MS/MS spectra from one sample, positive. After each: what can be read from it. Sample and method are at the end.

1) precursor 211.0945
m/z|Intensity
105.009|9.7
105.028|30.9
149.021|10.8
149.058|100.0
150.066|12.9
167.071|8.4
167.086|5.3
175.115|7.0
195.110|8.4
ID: Composition C11H15O4+; not identified further. A better scan would help confirm this. Some main peaks are unassigned, so the spectrum may be mixed. RT 52 s.

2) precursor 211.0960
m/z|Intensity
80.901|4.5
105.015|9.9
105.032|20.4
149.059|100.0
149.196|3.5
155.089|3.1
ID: Likely 2-(2-Hydroxyethoxy)ethyl benzoate, O=C(OCCOCCO)c1ccccc1 (C11H14O4, [M+H]+). A better scan would help confirm this. Estimated probability 0.76. RT 55 s.
Ranked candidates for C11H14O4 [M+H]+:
- 2-(2-Hydroxyethoxy)ethyl benzoate, O=C(OCCOCCO)c1ccccc1, p=0.76
- something else, p=0.24
Fragment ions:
- m/z 149.059 C9H9O2+ (C2H6O2 lost)
- m/z 105.032 C7H5O+ benzoyl

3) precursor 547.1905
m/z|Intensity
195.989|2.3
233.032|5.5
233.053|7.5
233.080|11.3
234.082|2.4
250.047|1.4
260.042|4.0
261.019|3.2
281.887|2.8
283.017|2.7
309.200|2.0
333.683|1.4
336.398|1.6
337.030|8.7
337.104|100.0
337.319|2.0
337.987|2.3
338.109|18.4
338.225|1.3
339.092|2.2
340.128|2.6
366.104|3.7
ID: Tentative formulas, best first: C26H31N2O11+ 0.08. RT 58 s.

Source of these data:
Source given for the study: environmental samples
Acquired on: maXis
Setting: semi-arid steppe facility
Treatment: cadaver decomposition
Method: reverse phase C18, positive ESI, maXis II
Material: soil swab near human cadaver
Dataset: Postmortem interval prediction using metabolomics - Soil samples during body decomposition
